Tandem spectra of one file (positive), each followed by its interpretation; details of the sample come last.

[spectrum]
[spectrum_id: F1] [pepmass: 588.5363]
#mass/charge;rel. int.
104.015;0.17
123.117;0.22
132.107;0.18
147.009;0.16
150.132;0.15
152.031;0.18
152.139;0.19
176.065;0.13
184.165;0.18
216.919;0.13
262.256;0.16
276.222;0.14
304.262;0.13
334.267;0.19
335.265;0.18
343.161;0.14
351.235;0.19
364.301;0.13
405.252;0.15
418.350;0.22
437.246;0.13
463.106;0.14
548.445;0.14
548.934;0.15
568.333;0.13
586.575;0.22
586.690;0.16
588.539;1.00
Tentative composition C36H71NNaO3+. This ion alone may not settle the call. It comes off at 675 s.

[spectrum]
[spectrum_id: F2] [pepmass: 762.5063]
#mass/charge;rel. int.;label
80.942;0.07;
84.084;0.08;
98.993;0.07;
99.090;0.07;
167.976;0.14;
168.986;0.08;
184.074;1.00;
185.081;0.13;C9H13O4+
185.991;0.08;
198.974;0.07;
267.278;0.08;
296.095;0.07;
301.220;0.07;
408.235;0.07;
415.222;0.09;
453.357;0.07;C27H49O5+
503.352;0.07;
552.526;0.07;
601.522;0.07;C39H69O4+
622.475;0.07;
646.546;0.11;
705.693;0.06;
721.493;0.07;
758.583;0.08;
760.489;0.10;
760.586;0.12;
760.628;0.10;
762.505;0.86;C43H73NO8P+ (precursor)
Tentative composition C43H73NO8P+. Class: Glycerophospholipids. It comes off at 745 s.

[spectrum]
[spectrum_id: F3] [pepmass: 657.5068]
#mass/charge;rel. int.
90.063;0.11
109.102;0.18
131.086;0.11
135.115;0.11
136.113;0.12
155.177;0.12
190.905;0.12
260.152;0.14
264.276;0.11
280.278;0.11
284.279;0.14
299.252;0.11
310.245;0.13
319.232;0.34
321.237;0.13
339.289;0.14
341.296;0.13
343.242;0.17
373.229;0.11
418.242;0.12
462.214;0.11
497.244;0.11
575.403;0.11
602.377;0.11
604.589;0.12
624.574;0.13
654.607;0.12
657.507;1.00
Fragments with one fitting formula: 155.177 C11H23+, 136.113 C9H14N+, 131.086 C10H11+, 109.102 C8H13+. It comes off at 723 s.

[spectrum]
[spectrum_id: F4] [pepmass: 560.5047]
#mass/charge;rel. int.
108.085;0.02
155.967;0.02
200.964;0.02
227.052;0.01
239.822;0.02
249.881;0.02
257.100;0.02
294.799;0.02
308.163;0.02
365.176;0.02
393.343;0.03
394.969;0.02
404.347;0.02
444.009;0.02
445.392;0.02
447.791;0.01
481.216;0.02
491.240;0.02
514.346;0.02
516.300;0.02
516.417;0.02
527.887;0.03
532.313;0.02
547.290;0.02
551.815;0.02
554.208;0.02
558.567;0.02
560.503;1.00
Ion formula C34H67NNaO3+; adduct and structure open. This ion alone may not settle the call. It comes off at 755 s.

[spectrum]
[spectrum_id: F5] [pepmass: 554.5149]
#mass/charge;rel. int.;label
96.102;0.06;
121.101;0.07;C9H13+
123.115;0.06;C9H15+
137.133;0.06;C10H17+
205.201;0.05;
215.190;0.05;
248.065;0.05;
252.269;0.35;C17H34N+
253.271;0.08;
254.255;0.05;
264.269;1.00;C18H34N+
265.274;0.13;
266.254;0.05;
267.283;0.05;
270.243;0.08;C16H32NO2+
282.279;0.22;C18H36NO+
300.282;0.05;
357.073;0.06;
393.239;0.05;
398.262;0.05;
507.488;0.05;
519.497;0.09;
535.540;0.06;
537.508;0.06;
550.651;0.06;
551.356;0.05;
551.630;0.06;
552.632;0.06;
Likely the lipid Cer 34:1;O3 (C34H67NO4, [M+H]+). It comes off at 711 s.

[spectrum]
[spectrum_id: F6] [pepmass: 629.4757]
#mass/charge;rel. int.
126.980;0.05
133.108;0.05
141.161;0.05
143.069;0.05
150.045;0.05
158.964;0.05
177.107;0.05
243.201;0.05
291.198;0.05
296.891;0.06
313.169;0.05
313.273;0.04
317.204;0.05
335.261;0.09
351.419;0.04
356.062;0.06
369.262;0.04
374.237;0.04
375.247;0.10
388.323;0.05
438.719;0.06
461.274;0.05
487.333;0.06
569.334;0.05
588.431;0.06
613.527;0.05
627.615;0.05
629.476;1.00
Tentative composition C37H66NaO6+. This ion alone may not settle the call. It comes off at 672 s.

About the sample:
Study organism: Homo sapiens
Acquired on: maXis
Preparation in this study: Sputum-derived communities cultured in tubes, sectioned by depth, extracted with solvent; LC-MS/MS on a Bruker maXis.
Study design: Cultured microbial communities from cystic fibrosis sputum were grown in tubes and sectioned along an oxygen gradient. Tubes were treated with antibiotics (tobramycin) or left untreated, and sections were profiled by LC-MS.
Material: sputum culture section
Treatment: untreated
Study: 3D WinCF Tubes
Accession: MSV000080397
